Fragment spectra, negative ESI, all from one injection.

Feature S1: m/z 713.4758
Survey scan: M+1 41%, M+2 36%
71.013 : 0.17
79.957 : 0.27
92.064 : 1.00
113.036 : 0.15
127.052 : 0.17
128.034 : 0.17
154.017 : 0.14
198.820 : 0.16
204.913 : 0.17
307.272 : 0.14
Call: Small ions: 127.052 C5H7N2O2-, 113.036 C4H5N2O2-, 71.013 C3H3O2-. No formula scored well. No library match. Retention 979 s. Energy setting: 77.

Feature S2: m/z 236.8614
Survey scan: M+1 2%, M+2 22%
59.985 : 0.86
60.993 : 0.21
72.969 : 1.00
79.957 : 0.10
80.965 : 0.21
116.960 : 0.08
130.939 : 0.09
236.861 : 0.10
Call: Likely inorganic or metal-containing ion. Estimated probability 0.80. Retention 980 s. Energy setting: 77.

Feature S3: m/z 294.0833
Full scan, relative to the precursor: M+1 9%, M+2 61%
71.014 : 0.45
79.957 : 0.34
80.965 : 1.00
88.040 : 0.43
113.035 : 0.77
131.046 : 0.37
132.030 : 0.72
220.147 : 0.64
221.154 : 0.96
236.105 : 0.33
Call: C10H16NO9-; most likely C10H17NO9 as [M-H]-. No structure assigned. Some main peaks are unassigned, so the spectrum may be mixed. Retention 980 s. Energy setting: 77.

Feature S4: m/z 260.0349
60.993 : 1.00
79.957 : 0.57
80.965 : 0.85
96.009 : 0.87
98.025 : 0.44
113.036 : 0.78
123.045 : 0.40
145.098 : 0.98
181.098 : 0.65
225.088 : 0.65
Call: Small ions: 123.045 C7H7O2-, 113.036 C4H5N2O2-, 98.025 C4H4NO2-, 96.009 C4H2NO2-. No formula scored well. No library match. The spectrum may be mixed. Retention 981 s. Energy setting: 77.

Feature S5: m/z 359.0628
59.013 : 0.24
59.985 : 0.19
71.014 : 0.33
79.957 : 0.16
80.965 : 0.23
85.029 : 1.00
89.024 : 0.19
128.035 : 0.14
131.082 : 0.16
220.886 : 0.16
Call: Small ions: 131.082 C5H11N2O2-, 128.035 C5H6NO3-, 89.024 C3H5O3-, 85.029 C4H5O2-, 71.014 C3H3O2-, 59.013 C2H3O2-. Often a marker: 89.024 (lactate); isomers are possible. No formula scored well. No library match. The spectrum may be mixed. Retention 981 s. Energy setting: 77.

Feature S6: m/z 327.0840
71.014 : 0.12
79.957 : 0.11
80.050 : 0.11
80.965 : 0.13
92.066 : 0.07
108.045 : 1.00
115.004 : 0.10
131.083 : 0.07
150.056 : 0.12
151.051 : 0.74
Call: Precursor loses C6H8O6 to 151.051. Small ions: 131.083 C5H11N2O2-, 115.004 C4H3O4-, 108.045 C6H6NO-, 80.050 C5H6N-, 71.014 C3H3O2-. Ranked ion formulas (unconfirmed): C13H15N2O8- 0.21. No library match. The spectrum may be mixed. Retention 982 s. Energy setting: 77.

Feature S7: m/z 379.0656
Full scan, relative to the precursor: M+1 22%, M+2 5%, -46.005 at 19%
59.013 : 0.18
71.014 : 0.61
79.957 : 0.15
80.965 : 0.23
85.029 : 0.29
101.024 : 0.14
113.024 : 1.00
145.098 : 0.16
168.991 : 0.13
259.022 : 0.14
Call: Small ions: 145.098 C6H13N2O2-, 113.024 C5H5O3-, 101.024 C4H5O3-, 85.029 C4H5O2-, 71.014 C3H3O2-, 59.013 C2H3O2-. Often a marker: 113.024 (hexuronic acid or hexose fragment); isomers are possible. No formula scored well. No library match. Retention 985 s. Energy setting: 77.

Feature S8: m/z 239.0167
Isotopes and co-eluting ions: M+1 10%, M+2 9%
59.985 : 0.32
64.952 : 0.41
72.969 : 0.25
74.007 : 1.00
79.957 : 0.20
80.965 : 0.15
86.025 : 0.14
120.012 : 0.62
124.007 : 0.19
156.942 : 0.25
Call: [M-H]- of C6H12N2O4S2, probably Cystine, NC(CSSCC(N)C(=O)O)C(=O)O. Likely class: Carboxylic acids and derivatives. Estimated probability 0.79. Retention 988 s. Energy setting: 77.
Possible structures for C6H12N2O4S2 [M-H]- (probability): Cystine, NC(CSSCC(N)C(=O)O)C(=O)O (0.79); NC(CSSCC(N)C(=O)O)OC=O (0.05); none of these (0.16)
Peaks: m/z 64.952 HS2-; m/z 74.007 C2H4NS-; m/z 80.965 HO3S-; m/z 86.025 C3H4NO2-; m/z 120.012 C3H6NO2S-; m/z 124.007 C2H6NO3S-

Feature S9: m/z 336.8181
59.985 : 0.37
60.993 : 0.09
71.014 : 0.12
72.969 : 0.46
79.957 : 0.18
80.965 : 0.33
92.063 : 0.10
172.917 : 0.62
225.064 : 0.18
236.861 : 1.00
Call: Likely inorganic or metal-containing ion. Estimated probability 0.80. The spectrum may be mixed. Retention 989 s. Energy setting: 77.

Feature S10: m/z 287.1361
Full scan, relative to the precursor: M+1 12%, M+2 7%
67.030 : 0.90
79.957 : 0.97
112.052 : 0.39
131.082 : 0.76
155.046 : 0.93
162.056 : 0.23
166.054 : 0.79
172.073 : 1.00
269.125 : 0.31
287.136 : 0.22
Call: Precursor loses H2O to 269.125. Small ions: 172.073 C6H10N3O3-, 155.046 C6H7N2O3-, 131.082 C5H11N2O2-, 112.052 C4H6N3O-, 67.030 C3H3N2-. No formula scored well. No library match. Retention 991 s. Energy setting: 77.

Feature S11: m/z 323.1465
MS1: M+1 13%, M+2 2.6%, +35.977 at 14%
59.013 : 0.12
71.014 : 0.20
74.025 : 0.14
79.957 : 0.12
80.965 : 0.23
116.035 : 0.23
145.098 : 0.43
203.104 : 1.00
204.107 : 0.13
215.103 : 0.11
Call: Ranked ion formulas (unconfirmed): C12H23N2O8- 0.79. Assuming C12H23N2O8-: main product ions: 215.103 C9H15N2O4-, 203.104 C8H15N2O4-, 145.098 C6H13N2O2-, 116.035 C4H6NO3-, 74.025 C2H4NO2-, 71.014 C3H3O2-, 59.013 C2H3O2-. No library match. Retention 992 s. Energy setting: 77.

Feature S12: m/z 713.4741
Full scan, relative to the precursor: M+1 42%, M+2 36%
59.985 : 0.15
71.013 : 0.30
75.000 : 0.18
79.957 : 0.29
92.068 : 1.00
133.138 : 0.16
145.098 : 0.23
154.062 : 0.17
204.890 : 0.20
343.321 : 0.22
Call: Small ions: 154.062 C6H8N3O2-, 145.098 C6H13N2O2-, 71.013 C3H3O2-. No formula scored well. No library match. Retention 993 s. Energy setting: 77.

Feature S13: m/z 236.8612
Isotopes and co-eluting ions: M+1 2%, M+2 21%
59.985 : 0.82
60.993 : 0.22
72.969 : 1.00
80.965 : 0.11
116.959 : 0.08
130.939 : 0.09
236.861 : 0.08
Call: Likely inorganic or metal-containing ion. Estimated probability 0.80. Retention 995 s. Energy setting: 77.

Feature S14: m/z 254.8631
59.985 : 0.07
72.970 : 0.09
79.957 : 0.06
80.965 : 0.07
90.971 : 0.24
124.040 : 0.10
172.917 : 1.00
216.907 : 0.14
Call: Likely inorganic or metal-containing ion. Estimated probability 0.80. The spectrum may be mixed. Retention 995 s. Energy setting: 77.

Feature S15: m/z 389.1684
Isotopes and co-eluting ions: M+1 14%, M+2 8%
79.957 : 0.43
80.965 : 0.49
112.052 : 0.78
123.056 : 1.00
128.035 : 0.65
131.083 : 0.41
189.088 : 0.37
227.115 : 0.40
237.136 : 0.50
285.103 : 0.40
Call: Precursor loses C6H10O5 to 227.115. Small ions: 131.083 C5H11N2O2-, 128.035 C5H6NO3-, 123.056 C6H7N2O-, 112.052 C4H6N3O-. Ranked ion formulas (unconfirmed): C16H29N4O3S2- 0.38. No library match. Retention 996 s. Energy setting: 77.

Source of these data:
Study organism: Mus musculus
Mass spectrometer: Thermo Q Exactive Orbitrap
This injection: material: Feces; chromatography: HILIC; Merck SeQuant ZIC-pHILIC (150 x 2.1mm,5um)
Project: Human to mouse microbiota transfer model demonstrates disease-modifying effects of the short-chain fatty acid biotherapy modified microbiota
